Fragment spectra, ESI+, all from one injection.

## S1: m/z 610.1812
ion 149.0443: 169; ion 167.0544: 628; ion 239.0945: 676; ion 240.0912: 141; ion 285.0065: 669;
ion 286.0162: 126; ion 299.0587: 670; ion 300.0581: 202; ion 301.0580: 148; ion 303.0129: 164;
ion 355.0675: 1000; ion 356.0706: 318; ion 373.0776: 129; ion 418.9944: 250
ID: Likely siloxane background ion. This scan alone may not settle the call. It comes off at 10.0 min.

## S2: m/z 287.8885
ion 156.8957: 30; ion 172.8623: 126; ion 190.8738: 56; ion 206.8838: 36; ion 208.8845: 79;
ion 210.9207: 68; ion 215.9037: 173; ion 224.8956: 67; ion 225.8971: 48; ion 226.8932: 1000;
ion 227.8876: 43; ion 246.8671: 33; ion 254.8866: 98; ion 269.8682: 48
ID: Likely inorganic or metal-containing ion. It comes off at 12.7 min.

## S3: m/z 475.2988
ion 147.1106: 35; ion 147.1209: 37; ion 151.0403: 26; ion 175.0158: 53 = C6H8O4P+; ion 207.2142: 27;
ion 251.0459: 1000 = C12H12O4P+; ion 252.0506: 158; ion 307.0263: 46; ion 307.1111: 839; ion 308.1111: 172;
ion 309.1067: 25; ion 363.1725: 605 = C20H28O4P+; ion 364.1815: 57; ion 381.1763: 34
ID: Ion C28H44O4P+, likely [M+H]+ of C28H43O4P; structure open. Likely class: Organic phosphoric acids and derivatives. It comes off at 7.1 min.
Candidates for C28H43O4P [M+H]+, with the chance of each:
bis(2,4-ditert-butylphenyl) hydrogen phosphate, CC(C)(C)c1ccc(OP(=O)(O)Oc2ccc(C(C)(C)C)cc2C(C)(C)C)c(C(C)(C)C)c1 0.30
bis(2,6-ditert-butylphenyl) hydrogen phosphate, CC(C)(C)c1cccc(C(C)(C)C)c1OP(=O)(O)Oc1c(C(C)(C)C)cccc1C(C)(C)C 0.07
CC(C)(C)CC(C)(C)c1ccc(OP(=O)(O)Oc2ccc(C(C)(C)CC(C)(C)C)cc2)cc1 0.04
bis(3,5-ditert-butylphenyl) hydrogen phosphate, CC(C)(C)c1cc(OP(=O)(O)Oc2cc(C(C)(C)C)cc(C(C)(C)C)c2)cc(C(C)(C)C)c1 0.03
none of these 0.56

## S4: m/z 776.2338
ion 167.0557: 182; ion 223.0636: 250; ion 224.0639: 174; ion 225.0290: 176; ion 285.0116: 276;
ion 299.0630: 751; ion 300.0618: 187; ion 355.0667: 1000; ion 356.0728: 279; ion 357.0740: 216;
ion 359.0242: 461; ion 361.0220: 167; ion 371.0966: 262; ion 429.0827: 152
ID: Likely siloxane background ion. It comes off at 9.0 min.

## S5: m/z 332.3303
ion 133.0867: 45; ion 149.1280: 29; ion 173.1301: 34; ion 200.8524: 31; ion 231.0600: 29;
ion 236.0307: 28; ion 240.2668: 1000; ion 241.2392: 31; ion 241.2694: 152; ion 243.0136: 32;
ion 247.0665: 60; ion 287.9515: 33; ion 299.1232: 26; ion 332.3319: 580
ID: Best ion formula, uncertain: C23H42N+. It comes off at 6.6 min.

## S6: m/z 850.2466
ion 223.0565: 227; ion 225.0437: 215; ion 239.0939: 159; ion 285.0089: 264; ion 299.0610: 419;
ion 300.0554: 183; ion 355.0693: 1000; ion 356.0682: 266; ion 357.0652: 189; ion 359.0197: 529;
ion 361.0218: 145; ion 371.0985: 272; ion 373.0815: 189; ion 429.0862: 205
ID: Likely siloxane background ion. It comes off at 9.4 min.

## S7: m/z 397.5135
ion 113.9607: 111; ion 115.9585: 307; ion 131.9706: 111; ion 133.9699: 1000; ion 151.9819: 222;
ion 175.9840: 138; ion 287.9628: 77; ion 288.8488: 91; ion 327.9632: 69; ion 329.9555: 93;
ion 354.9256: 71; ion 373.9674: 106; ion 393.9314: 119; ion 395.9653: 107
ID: Likely inorganic or metal-containing ion. It comes off at 13.0 min.

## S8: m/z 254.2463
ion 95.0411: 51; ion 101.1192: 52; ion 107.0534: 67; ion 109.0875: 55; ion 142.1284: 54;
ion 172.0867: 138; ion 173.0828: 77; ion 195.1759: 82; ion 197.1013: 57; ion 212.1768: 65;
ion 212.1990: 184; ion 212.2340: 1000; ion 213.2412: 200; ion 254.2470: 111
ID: Best ion formula, uncertain: C16H32NO+. This scan alone may not settle the call. Much of the strong signal is not assigned to this ion. It comes off at 12.3 min.

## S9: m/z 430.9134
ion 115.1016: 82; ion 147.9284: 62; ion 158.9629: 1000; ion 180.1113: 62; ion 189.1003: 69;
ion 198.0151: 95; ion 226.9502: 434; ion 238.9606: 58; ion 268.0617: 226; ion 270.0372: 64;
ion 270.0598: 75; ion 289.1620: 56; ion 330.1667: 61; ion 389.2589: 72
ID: Reads as salt cluster ion (C6O6F9Na4+). It comes off at 12.2 min.

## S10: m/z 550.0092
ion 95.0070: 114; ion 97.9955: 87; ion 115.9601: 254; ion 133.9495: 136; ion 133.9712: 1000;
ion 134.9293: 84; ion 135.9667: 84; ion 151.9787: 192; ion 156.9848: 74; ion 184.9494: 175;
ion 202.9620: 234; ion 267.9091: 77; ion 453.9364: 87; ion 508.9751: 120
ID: Likely inorganic or metal-containing ion. It comes off at 12.8 min.

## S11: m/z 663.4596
ion 383.1392: 258; ion 384.1114: 89; ion 439.1358: 95; ion 439.2043: 281 = C26H32O4P+; ion 440.1728: 76;
ion 440.2061: 150; ion 495.1602: 77; ion 495.2644: 1000 = C30H40O4P+; ion 496.2730: 261 = C30H41O4P+•; ion 497.2553: 105;
ion 551.3311: 519; ion 552.3449: 130; ion 607.3857: 267; ion 663.4624: 97
ID: Best ion formula, uncertain: C42H64O4P+. It comes off at 10.2 min.
Candidates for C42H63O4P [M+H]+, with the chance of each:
Tris(2,4-di-tert-butylphenyl)phosphate, CC(C)(C)c1ccc(OP(=O)(Oc2ccc(C(C)(C)C)cc2C(C)(C)C)Oc2ccc(C(C)(C)C)cc2C(C)(C)C)c(C(C)(C)C)c1 0.19
tris(2,5-ditert-butylphenyl) phosphate, CC(C)(C)c1ccc(C(C)(C)C)c(OP(=O)(Oc2cc(C(C)(C)C)ccc2C(C)(C)C)Oc2cc(C(C)(C)C)ccc2C(C)(C)C)c1 0.04
none of these 0.77

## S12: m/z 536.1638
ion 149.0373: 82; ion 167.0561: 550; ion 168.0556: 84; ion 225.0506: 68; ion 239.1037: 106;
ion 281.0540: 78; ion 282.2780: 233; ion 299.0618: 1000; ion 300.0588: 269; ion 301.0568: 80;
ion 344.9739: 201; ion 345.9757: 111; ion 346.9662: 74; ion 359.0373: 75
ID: Likely siloxane background ion. This scan alone may not settle the call. It comes off at 9.6 min.

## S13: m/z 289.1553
ion 120.0451: 56 = C7H6NO+; ion 144.0484: 112; ion 145.0560: 60; ion 160.0643: 136; ion 161.0694: 198;
ion 173.0753: 303; ion 187.0765: 63; ion 243.1494: 1000 = C15H19N2O+ (loss of CH2O2); ion 244.1394: 181; ion 244.1605: 161;
ion 245.1647: 80; ion 271.1445: 596 = C16H19N2O2+ (loss of H2O); ion 272.1337: 105; ion 273.1060: 67
ID: Ion C16H21N2O3+, likely [M+H]+ of C16H20N2O3; structure open. It comes off at 3.7 min.

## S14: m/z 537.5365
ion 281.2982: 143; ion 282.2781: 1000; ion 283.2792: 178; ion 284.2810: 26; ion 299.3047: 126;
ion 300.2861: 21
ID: Ion formula C34H69N2O2+; adduct and structure open. It comes off at 10.4 min.

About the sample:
Organism or sample type: Streptomyces sp. DE2E
Instrument: maXis
Preparation in this study: UltiMate 3000 UPLC, Kinetex 1.7 µm C18 column (50 x 2.1 mm), maXis Q-TOF (Bruker) with ESI.
Study design: Peptides from Streptomyces sp. DE2E were profiled by LC-MS/MS.
This injection: method: C18 reversed phase, maXis Q-TOF, ESI
Study: Peptides Streptomyces sp. DE2E
Keywords: Streptomyces, Peptides
